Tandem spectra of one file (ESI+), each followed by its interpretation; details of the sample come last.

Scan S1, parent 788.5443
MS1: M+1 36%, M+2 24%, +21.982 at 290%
184.0731 100 C5H15NO4P+
185.0770 4
86.0966 3
Interpretation: Probably PS 36:2, C42H78NO10P, as [M+H]+. Observed at 4.3 min. Collision energy 30.

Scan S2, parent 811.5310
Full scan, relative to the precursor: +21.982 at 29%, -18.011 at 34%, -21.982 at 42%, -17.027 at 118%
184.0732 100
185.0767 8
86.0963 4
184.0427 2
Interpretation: [M+H]+ of C44H76NO10P; a weak lead is CCCCCC(=O)C=CC=CCCCCCCCC(=O)OCC(COP(=O)(O)OCC[N+](C)(C)C)OC(=O)CCCCCCCCc1oc(CCC)c(C)c1C or something close to it. Likely class: Glycerophospholipids. What was isolated is the M+1 isotope of that ion. Observed at 4.3 min. Collision energy 30.

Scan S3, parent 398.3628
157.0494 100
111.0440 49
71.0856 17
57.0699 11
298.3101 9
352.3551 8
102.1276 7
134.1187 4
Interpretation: Tentative composition C24H48NO3+. Much of the strong signal is not assigned to this ion. The spectrum may be mixed. Observed at 4.4 min. Collision energy 30.

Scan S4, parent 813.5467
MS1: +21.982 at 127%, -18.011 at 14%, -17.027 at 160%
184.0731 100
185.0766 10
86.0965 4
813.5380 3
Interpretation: The ion is C44H79NO10P+. Likely class: Glycerophospholipids. What was isolated is the M+1 isotope of that ion. Observed at 4.5 min. Collision energy 30.

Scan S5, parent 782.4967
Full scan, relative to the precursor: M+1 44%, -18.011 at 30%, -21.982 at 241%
184.0733 100
185.0768 5
86.0967 4 C5H12N+
202.1086 4
764.4857 4
216.1251 3
96.8961 3
506.4421 3
720.2752 3
123.1160 3
432.0424 3
454.4614 3
Interpretation: Tentative composition C40H74NNaO10P+. This ion alone may not settle the call. Observed at 4.5 min. Collision energy 30.

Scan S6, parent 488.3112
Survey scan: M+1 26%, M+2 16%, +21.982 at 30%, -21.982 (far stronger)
445.2688 100 C21H43NaO6P+ (loss of C2H5N)
176.9930 26
88.1121 12 C5H14N+
488.3059 7 precursor
195.0025 6 C3H9NaO6P+
427.2529 5
51.9079 4
73.9105 4
Interpretation: Probably LPE O-18:1, C23H48NO6P, as [M+Na]+. Observed at 4.5 min. Collision energy 30.

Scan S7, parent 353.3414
69.0698 100 C5H9+
123.1162 93 C9H15+
109.1013 81 C8H13+
141.1273 71 C9H17O+
95.0850 70 C7H11+
111.1163 63 C8H15+
304.3552 63
68.0873 61
347.8284 56
97.9382 54
Interpretation: Tentative composition C23H45O2+. The spectrum may be mixed. Observed at 4.5 min. Collision energy 30.

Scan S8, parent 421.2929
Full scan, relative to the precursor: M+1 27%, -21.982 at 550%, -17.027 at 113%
421.2923 100 precursor
309.1667 28 C15H26NaO5+
59.0603 21
265.1774 18 C14H26NaO3+
160.8942 6
67.8956 5
Interpretation: Tentative composition C23H42NaO5+. This ion alone may not settle the call. Observed at 4.6 min. Collision energy 30.

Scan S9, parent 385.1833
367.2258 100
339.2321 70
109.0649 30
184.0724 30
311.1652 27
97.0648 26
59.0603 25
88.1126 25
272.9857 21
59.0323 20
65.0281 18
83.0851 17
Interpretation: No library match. Formula: undetermined. Low-mass fragments fit 109.0649 C7H9O+, 97.0648 C6H9O+, 83.0851 C6H11+, 59.0603 C2H7N2+. The spectrum may be mixed. Observed at 4.6 min. Collision energy 30.

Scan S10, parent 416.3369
88.1120 100
157.0499 70 C7H9O4+
119.0849 33 C9H11+
111.0436 33 C6H7O2+
248.8271 28
Interpretation: Tentative composition C23H46NO5+. This ion alone may not settle the call. The spectrum may be mixed. Observed at 4.6 min. Collision energy 30.

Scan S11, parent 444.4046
88.1121 100
344.3163 91 C20H42NO3+
59.0603 79
283.2659 47
71.9625 42
Interpretation: Tentative composition C26H54NO4+. The spectrum may be mixed. Observed at 4.7 min. Collision energy 30.

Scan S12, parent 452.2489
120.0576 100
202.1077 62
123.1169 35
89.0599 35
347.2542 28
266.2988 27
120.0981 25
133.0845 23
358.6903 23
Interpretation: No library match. Formula: undetermined. Low-mass fragments fit 123.1169 C9H15+, 89.0599 C4H9O2+. Possible markers: 89.0599 (polyethylene glycol unit). The spectrum may be mixed. Observed at 4.8 min. Collision energy 30.

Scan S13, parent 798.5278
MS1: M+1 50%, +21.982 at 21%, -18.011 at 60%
184.0732 100 C5H15NO4P+
86.0963 4 C5H12N+
Interpretation: Tentative composition C43H77NO10P+. Likely class: Glycerophospholipids. Observed at 4.8 min. Collision energy 30.

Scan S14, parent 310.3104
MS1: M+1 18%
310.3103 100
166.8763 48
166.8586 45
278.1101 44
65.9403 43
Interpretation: Tentative composition C20H40NO+. This ion alone may not settle the call. Much of the strong signal is not assigned to this ion. Observed at 5.0 min. Collision energy 30.

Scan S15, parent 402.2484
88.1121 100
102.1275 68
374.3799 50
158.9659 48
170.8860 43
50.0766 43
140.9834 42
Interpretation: Tentative composition C20H36NO7+. This ion alone may not settle the call. Much of the strong signal is not assigned to this ion. The spectrum may be mixed. Observed at 5.0 min. Collision energy 30.

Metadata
Organism: Caenorhabditis elegans
Instrument: Thermo Orbitrap ID-X Tribrid
Run details: medium: NGM plates with OP50, 51 mM NaCl; method: positive mode lipidomics, C18; material: whole worms (day 1 adults); time: day 1 adult; genotype: osm-8(dr170) ptr-23(dr180) double mutant; chromatography: Reversed phase; Thermo Accucore Vanquish C18+ UHPLC (100 x 2.1mm, 1.5um)
Dataset: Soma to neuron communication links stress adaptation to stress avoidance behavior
